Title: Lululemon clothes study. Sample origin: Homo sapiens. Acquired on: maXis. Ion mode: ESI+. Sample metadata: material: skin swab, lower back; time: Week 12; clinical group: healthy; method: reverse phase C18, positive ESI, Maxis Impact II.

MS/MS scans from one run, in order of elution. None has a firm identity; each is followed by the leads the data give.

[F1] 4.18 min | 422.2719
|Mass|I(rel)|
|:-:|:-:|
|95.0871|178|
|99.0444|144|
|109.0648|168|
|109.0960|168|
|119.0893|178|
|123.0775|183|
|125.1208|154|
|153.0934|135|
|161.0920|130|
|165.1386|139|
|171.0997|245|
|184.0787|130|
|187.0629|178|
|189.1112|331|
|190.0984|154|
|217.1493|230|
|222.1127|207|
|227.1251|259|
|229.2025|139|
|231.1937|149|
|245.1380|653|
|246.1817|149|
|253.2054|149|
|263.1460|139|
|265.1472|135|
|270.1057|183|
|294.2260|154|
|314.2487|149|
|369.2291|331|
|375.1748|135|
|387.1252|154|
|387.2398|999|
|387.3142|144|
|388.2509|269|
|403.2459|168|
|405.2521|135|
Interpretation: Best ion formula, uncertain: C21H38F2NO5+. A better scan would help confirm this.
Fragment ions: 95.0871 = C7H11+; 99.0444 = C5H7O2+; 153.0934 = C6H14FO3+; 189.1112 = C9H17O4+; 245.1380 = C12H21O5+ loss of C9H17F2N; 263.1460 = C13H21F2O3+ loss of C8H17NO2; 265.1472 = C12H22FO5+ loss of C9H16FN; 314.2487 = C18H33FNO2+ loss of C3H5FO3; 388.2509 = C20H35FNO5+ loss of CH3F

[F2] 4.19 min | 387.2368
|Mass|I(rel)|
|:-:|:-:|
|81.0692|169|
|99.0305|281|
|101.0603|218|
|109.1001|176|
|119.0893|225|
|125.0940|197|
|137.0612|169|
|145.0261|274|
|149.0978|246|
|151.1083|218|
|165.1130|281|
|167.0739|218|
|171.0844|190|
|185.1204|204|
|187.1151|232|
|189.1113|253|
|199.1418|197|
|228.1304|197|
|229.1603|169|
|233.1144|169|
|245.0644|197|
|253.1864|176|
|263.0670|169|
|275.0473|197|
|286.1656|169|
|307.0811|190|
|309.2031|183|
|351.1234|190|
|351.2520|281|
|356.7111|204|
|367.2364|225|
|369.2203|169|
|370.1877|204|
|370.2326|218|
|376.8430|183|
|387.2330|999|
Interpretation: Ion formula C20H35O7+; adduct and structure open. This ion alone may not settle the call. Some main peaks are unassigned, so the spectrum may be mixed.

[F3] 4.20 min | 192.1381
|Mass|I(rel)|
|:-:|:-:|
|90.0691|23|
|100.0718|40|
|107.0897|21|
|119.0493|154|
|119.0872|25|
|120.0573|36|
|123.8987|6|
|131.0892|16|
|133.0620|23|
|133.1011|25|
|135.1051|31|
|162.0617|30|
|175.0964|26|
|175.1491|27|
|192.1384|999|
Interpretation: Tentatively DEET, CCN(CC)C(=O)c1cccc(C)c1 or a related isomer (C12H17NO, [M+H]+).
Fragment ions: 119.0493 = C8H7O+ loss of C4H11N; 119.0872 = C9H11+ loss of C3H7NO; 133.1011 = C10H13+ loss of C2H5NO; 192.1384 = C12H18NO+ precursor
Ranked candidates for C12H17NO [M+H]+: 0.43 DEET, CCN(CC)C(=O)c1cccc(C)c1; 0.57 something else

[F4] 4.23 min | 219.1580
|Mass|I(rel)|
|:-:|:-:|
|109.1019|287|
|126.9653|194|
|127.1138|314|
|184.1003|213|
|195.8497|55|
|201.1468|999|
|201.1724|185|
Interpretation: Tentatively the lipid MG 8:0 (C11H22O4, [M+H]+). A better scan would help confirm this.
Fragment ions: 109.1019 = C8H13+ loss of C3H10O4; 201.1468 = C11H21O3+ loss of H2O

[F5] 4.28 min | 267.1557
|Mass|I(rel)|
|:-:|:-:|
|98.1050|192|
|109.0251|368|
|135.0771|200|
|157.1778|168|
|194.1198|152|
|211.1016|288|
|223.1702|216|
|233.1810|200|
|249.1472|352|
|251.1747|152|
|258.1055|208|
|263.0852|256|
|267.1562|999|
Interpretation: Best ion formula, uncertain: C15H23O4+. A better scan would help confirm this.

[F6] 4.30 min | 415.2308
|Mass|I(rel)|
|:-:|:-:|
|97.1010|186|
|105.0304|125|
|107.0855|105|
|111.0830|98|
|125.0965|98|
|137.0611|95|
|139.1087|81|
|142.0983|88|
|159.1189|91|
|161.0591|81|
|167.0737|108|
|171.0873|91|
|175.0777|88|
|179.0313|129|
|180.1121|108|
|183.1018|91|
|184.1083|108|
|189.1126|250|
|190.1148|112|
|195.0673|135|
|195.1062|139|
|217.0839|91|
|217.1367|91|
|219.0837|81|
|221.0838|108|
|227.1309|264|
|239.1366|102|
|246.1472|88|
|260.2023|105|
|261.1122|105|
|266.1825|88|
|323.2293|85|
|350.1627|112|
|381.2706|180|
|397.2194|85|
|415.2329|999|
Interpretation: Ion formula C21H35O8+; adduct and structure open. A better scan would help confirm this.

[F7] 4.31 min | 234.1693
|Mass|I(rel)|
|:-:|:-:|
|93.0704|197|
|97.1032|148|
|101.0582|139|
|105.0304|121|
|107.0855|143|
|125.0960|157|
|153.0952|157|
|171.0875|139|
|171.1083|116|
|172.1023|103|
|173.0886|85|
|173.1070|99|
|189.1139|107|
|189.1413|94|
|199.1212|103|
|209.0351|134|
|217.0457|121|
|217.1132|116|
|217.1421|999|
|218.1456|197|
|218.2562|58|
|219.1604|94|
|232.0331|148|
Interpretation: [M+NH4]+ of C11H20O4; best candidate, uncertain: azelaic acid monoethyl ester, CCOC(=O)CCCCCCCC(=O)O. A better scan would help confirm this.
Fragment ions: 93.0704 = C7H9+ loss of C4H15NO4; 101.0582 = C5H9O2+ loss of C6H15NO2; 107.0855 = C8H11+ loss of C3H13NO4; 125.0960 = C8H13O+ loss of C3H11NO3; 189.1139 = C9H17O4+ loss of C2H7N; 217.1421 = C11H21O4+ loss of NH3
Ranked candidates for C11H20O4 [M+NH4]+: 0.62 azelaic acid monoethyl ester, CCOC(=O)CCCCCCCC(=O)O; 0.38 something else

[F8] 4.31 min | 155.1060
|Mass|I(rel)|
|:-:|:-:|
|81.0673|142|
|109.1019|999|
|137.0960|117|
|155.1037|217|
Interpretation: C9H15O2+; most likely C9H14O2 as [M+H]+. No structure assigned.
Fragment ions: 109.1019 = C8H13+ loss of CH2O2; 137.0960 = C9H13O+ loss of H2O
Ranked candidates for C9H14O2 [M+H]+: 0.07 1,3-dimethylcyclohex-3-ene-1-carboxylic acid, CC1=CCCC(C)(C(=O)O)C1; 0.03 3,4-dimethylcyclohex-3-ene-1-carboxylic acid, CC1=C(C)CC(C(=O)O)CC1; 0.90 something else
